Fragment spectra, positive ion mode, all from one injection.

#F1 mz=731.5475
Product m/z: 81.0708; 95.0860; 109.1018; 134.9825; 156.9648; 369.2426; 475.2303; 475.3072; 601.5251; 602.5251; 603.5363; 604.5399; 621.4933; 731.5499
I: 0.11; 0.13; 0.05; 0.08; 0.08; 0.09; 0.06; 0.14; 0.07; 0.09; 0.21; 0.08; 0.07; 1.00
assignment: C6H9+; C7H11+; C8H13+; -; -; C24H33O3+; -; C28H43O6+; -; C39H70O4+•; C39H71O4+ (C5H4O4 lost); -; -; precursor
Assignment: Ion formula probably C44H75O8+. (p = 0.59). Elutes at 6.8 min.
Ranked candidates for C44H74O8 [M+H]+: CCCCCCCCCCCCCCCC(=O)OCC(COC(=O)CCCCCCCCCCCCCCC)OC1(C)OC(=O)c2ccccc2O1, p=0.14 | CC1C=C(CCCCCCCCCCCCC(O)C2CCC(C3CCC(C(O)CCCCCCCCCCCCC4=CC(C)OC4=O)O3)O2)C(=O)O1, p=0.04 | 1,3-di(hexadecanoyloxy)propan-2-yl 2-acetyloxybenzoate, CCCCCCCCCCCCCCCC(=O)OCC(COC(=O)CCCCCCCCCCCCCCC)OC(=O)c1ccccc1OC(C)=O, p=0.04 | not listed, p=0.78

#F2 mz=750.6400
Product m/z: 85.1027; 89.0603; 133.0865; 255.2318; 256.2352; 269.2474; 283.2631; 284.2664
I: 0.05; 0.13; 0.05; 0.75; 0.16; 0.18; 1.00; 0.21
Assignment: Formula candidates: C49H84NO4+ 0.54. Under C49H84NO4+: fragments: 283.2631 C18H35O2+, 269.2474 C17H33O2+, 255.2318 C16H31O2+. Elutes at 6.8 min.

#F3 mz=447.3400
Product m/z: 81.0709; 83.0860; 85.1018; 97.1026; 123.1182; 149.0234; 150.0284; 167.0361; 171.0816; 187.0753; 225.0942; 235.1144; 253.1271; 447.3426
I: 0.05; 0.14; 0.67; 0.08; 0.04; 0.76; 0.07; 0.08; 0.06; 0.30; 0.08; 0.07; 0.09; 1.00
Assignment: Fragments with one fitting formula: 85.1018 C6H13+, 83.0860 C6H11+. Elutes at 6.5 min.

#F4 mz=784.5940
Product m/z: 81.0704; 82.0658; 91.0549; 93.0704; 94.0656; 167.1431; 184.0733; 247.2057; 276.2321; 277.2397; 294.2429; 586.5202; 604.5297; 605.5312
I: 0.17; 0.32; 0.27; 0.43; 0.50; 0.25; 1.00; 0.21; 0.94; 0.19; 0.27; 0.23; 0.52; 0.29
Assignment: Neutral losses: C6H12O6 to 604.5297. Fragments with one fitting formula: 94.0656 C6H8N+, 93.0704 C7H9+, 91.0549 C7H7+, 82.0658 C5H8N+, 81.0704 C6H9+. Often a marker: 91.0549 (benzyl or tropylium); isomers are possible. Elutes at 6.5 min.

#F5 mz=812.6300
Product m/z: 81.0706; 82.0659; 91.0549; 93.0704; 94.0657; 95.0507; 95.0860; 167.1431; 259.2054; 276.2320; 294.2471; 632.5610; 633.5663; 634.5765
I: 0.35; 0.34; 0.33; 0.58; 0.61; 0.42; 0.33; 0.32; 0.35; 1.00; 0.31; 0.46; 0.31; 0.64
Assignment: Fragments with one fitting formula: 95.0860 C7H11+, 94.0657 C6H8N+, 93.0704 C7H9+, 91.0549 C7H7+, 82.0659 C5H8N+, 81.0706 C6H9+. Often a marker: 91.0549 (benzyl or tropylium); isomers are possible. Elutes at 7.0 min.

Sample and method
Organism or sample type: Zea mays
Acquired on: Q-Exactive
Health: infected
Method: Q-Exactive LC-MS/MS
Dataset: 3D-Maize I
